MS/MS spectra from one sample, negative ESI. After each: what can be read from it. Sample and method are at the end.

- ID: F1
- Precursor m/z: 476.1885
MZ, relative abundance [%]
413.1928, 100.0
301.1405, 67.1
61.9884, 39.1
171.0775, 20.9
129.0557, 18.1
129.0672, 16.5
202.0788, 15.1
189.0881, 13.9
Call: Ranked ion formulas (unconfirmed): C19H30N3O11-, score 0.76. Under C19H30N3O11-: main product ions: 301.1405 C13H21N2O6-, 189.0881 C7H13N2O4-, 171.0775 C7H11N2O3-, 129.0672 C5H9N2O2-, 129.0557 C6H9O3-. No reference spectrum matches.

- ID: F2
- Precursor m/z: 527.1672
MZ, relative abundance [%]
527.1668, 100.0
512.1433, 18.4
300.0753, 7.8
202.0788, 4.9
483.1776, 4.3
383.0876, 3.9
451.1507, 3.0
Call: Neutral losses: CO2 to 483.1776. Ranked ion formulas (unconfirmed): C26H27N2O10-, score 0.71. Top candidate: [M-H]- of C26H28N2O10. Under C26H27N2O10-: peaks explained: 483.1776 C25H27N2O8-, 451.1507 C24H23N2O7-, 383.0876 C19H15N2O7-. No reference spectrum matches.

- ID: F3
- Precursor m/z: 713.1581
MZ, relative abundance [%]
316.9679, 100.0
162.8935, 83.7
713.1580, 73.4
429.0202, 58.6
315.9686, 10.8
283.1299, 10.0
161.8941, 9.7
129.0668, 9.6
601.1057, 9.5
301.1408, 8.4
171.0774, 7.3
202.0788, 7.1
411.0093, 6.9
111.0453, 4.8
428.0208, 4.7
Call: Low-mass fragments fit 171.0774 C7H11N2O3-, 129.0668 C5H9N2O2-. No confident formula. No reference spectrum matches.

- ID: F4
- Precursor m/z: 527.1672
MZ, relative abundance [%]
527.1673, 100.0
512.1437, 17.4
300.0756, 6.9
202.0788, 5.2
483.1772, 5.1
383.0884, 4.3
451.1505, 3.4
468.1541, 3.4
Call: Neutral losses: CO2 to 483.1772. Ranked ion formulas (unconfirmed): C26H27N2O10-, score 0.75. Top candidate: [M-H]- of C26H28N2O10. Under C26H27N2O10-: peaks explained: 483.1772 C25H27N2O8-, 451.1505 C24H23N2O7-, 383.0884 C19H15N2O7-. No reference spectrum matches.

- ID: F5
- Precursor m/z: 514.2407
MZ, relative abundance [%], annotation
514.2408, 100.0, C23H36N3O10- (precursor)
301.1406, 82.0, C13H21N2O6-
171.0775, 30.8, C7H11N2O3-
129.0671, 26.7, C5H9N2O2-
189.0881, 22.1, C7H13N2O4-
129.0557, 10.4, C6H9O3-
202.0788, 4.6, 
99.0451, 4.6, C5H7O2-
Call: Tentative composition C23H36N3O10-.

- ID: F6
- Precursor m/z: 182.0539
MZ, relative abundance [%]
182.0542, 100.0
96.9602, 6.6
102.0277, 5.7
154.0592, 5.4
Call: The ion is C9H9O4-. The selected precursor is its M+1 isotope peak.

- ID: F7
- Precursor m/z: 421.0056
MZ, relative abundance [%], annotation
421.0063, 100.0, C18H13O8S2- (precursor)
202.0788, 3.2, 
251.0023, 3.1, C11H7O5S-
341.0490, 2.5, C18H13O5S-
248.0152, 2.3, C12H8O4S-•
171.9839, 1.1, C6H4O4S-•
Call: Tentatively 4-[3-(4-sulfophenoxy)phenoxy]benzenesulfonic acid, O=S(=O)(O)c1ccc(Oc2cccc(Oc3ccc(S(=O)(=O)O)cc3)c2)cc1 or a related isomer (C18H14O8S2, [M-H]-). Class: Benzene and substituted derivatives.
Chance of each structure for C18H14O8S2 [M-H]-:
4-[4-(4-sulfophenoxy)phenoxy]benzenesulfonic acid, O=S(=O)(O)c1ccc(Oc2ccc(Oc3ccc(S(=O)(=O)O)cc3)cc2)cc1: 0.30
4-[3-(4-sulfophenoxy)phenoxy]benzenesulfonic acid, O=S(=O)(O)c1ccc(Oc2cccc(Oc3ccc(S(=O)(=O)O)cc3)c2)cc1: 0.12
O=S(=O)(O)c1ccccc1Oc1ccc(Oc2ccccc2S(=O)(=O)O)cc1 (in silico): 0.03
other: 0.55

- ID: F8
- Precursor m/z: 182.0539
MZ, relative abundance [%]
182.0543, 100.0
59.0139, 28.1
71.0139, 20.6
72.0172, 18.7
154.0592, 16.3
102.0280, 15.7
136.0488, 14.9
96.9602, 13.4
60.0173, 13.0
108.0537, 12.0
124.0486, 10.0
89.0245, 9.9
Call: The ion is C9H9O4-. The selected precursor is its M+1 isotope peak.

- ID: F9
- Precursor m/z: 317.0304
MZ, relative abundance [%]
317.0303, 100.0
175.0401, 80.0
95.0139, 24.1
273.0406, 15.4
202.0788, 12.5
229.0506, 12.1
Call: The ion is C15H9O8-.

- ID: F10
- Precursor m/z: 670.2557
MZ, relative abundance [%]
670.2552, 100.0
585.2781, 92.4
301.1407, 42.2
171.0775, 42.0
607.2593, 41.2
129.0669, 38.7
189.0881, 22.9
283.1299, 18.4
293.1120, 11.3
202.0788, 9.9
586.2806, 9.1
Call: Low-mass fragments fit 171.0775 C7H11N2O3-, 129.0669 C5H9N2O2-. No confident formula. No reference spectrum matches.

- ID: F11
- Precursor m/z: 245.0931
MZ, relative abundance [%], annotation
245.0931, 100.0, C13H13N2O3- (precursor)
203.0825, 37.7, C11H11N2O2-
74.0247, 19.5, C2H4NO2-
202.0788, 16.7, 
Call: Tentatively N-Acetyltryptophan, CC(=O)NC(Cc1c[nH]c2ccccc12)C(=O)O (C13H14N2O3, [M-H]-).
Chance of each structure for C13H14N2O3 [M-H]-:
N-Acetyltryptophan, CC(=O)NC(Cc1c[nH]c2ccccc12)C(=O)O: 0.69
other: 0.31

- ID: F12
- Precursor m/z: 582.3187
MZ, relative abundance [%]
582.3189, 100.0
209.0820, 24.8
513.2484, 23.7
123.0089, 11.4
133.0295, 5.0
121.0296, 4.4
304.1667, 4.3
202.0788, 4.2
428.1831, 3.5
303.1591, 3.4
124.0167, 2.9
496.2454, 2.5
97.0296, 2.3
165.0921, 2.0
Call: Ranked ion formulas (unconfirmed): C32H44N3O7-, score 0.51. Top candidate: [M-H]- of C32H45N3O7. Under C32H44N3O7-: fragment formulas: 496.2454 C27H34N3O6-, 428.1831 C22H26N3O6-, 304.1667 C16H22N3O3-, 209.0820 C11H13O4-, 165.0921 C10H13O2-, 133.0295 C8H5O2-, 121.0296 C7H5O2-, 97.0296 C5H5O2-. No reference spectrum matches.

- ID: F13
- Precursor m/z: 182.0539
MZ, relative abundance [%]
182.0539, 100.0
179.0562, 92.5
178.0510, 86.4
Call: The ion is C9H9O4-. The selected precursor is its M+1 isotope peak.

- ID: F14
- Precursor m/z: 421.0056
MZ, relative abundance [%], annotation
421.0060, 100.0, C18H13O8S2- (precursor)
202.0788, 3.3, 
251.0022, 2.7, C11H7O5S-
341.0488, 2.6, C18H13O5S-
248.0148, 2.1, C12H8O4S-•
171.9838, 1.2, C6H4O4S-•
Call: Tentatively 4-[3-(4-sulfophenoxy)phenoxy]benzenesulfonic acid, O=S(=O)(O)c1ccc(Oc2cccc(Oc3ccc(S(=O)(=O)O)cc3)c2)cc1 or a related isomer (C18H14O8S2, [M-H]-). Class: Benzene and substituted derivatives.
Chance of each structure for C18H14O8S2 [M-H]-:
4-[4-(4-sulfophenoxy)phenoxy]benzenesulfonic acid, O=S(=O)(O)c1ccc(Oc2ccc(Oc3ccc(S(=O)(=O)O)cc3)cc2)cc1: 0.30
4-[3-(4-sulfophenoxy)phenoxy]benzenesulfonic acid, O=S(=O)(O)c1ccc(Oc2cccc(Oc3ccc(S(=O)(=O)O)cc3)c2)cc1: 0.12
O=S(=O)(O)c1ccccc1Oc1ccc(Oc2ccccc2S(=O)(=O)O)cc1 (in silico): 0.03
other: 0.55

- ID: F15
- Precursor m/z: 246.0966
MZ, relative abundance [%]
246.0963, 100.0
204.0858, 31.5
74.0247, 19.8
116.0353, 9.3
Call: The ion is C13H13N2O3-. The selected precursor is its M+1 isotope peak.

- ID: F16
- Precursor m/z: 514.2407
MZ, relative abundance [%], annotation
514.2412, 100.0, C23H36N3O10- (precursor)
301.1408, 70.5, C13H21N2O6-
171.0777, 28.0, C7H11N2O3-
129.0673, 23.4, C5H9N2O2-
189.0882, 20.3, C7H13N2O4-
129.0558, 9.0, C6H9O3-
202.0788, 7.4, 
99.0452, 4.8, C5H7O2-
Call: Tentative composition C23H36N3O10-.

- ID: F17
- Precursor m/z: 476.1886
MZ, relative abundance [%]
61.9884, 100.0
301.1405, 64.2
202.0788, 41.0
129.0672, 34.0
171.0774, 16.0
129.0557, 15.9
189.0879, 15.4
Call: Ranked ion formulas (unconfirmed): C19H30N3O11-, score 0.70. Under C19H30N3O11-: assigned ions: 301.1405 C13H21N2O6-, 189.0879 C7H13N2O4-, 171.0774 C7H11N2O3-, 129.0672 C5H9N2O2-, 129.0557 C6H9O3-. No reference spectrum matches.

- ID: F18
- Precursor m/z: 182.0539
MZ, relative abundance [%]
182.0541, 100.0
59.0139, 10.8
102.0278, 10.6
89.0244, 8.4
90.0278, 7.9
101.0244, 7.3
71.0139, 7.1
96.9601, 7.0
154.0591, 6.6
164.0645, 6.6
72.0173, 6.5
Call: The ion is C9H9O4-. The selected precursor is its M+1 isotope peak.

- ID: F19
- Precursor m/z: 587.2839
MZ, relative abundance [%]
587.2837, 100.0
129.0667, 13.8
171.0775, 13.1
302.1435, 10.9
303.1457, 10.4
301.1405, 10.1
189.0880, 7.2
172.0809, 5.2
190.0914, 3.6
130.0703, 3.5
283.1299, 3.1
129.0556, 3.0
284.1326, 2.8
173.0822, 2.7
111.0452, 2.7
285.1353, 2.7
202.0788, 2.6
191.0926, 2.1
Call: Tentative composition C26H41N4O11-. The selected precursor is its M+2 isotope peak.

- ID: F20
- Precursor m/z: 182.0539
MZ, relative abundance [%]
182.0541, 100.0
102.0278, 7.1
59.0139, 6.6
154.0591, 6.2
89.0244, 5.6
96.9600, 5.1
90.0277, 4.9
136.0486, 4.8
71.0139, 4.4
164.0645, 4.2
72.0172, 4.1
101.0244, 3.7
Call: The ion is C9H9O4-. The selected precursor is its M+1 isotope peak.

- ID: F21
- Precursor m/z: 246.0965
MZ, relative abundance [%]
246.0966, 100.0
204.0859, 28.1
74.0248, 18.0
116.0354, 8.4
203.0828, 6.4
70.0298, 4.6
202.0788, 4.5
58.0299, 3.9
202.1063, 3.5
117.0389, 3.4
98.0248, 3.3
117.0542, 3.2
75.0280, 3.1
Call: The ion is C13H13N2O3-. The selected precursor is its M+1 isotope peak.

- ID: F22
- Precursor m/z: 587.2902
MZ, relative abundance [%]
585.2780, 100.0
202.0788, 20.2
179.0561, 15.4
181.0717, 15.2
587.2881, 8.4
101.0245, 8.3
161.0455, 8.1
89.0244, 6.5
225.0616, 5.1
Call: Ranked ion formulas (unconfirmed): C25H47O15-, score 0.76. Under C25H47O15-: assigned ions: 225.0616 C7H13O8-, 181.0717 C6H13O6-, 179.0561 C6H11O6-, 161.0455 C6H9O5-, 101.0245 C4H5O3-, 89.0244 C3H5O3-. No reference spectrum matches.

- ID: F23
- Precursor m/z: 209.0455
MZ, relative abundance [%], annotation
209.0456, 100.0, C10H9O5- (precursor)
191.0351, 26.7, C10H7O4-
165.0558, 17.5, C9H9O3-
Call: Likely formula C10H10O5 ([M-H]-, ion C10H9O5-). This scan alone may not settle the call.

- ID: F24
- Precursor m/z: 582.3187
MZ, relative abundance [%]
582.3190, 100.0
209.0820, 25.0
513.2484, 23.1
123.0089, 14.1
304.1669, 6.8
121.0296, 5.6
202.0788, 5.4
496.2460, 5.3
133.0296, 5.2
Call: Ranked ion formulas (unconfirmed): C32H44N3O7-, score 0.54. Top candidate: [M-H]- of C32H45N3O7. Under C32H44N3O7-: fragments: 496.2460 C27H34N3O6-, 304.1669 C16H22N3O3-, 209.0820 C11H13O4-, 133.0296 C8H5O2-, 121.0296 C7H5O2-. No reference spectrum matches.

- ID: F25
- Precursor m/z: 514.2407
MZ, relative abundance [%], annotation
514.2408, 100.0, C23H36N3O10- (precursor)
301.1407, 72.9, C13H21N2O6-
171.0775, 27.6, C7H11N2O3-
129.0672, 22.7, C5H9N2O2-
189.0881, 19.6, C7H13N2O4-
129.0558, 9.6, C6H9O3-
99.0452, 4.7, C5H7O2-
202.0788, 4.1, 
Call: Tentative composition C23H36N3O10-.
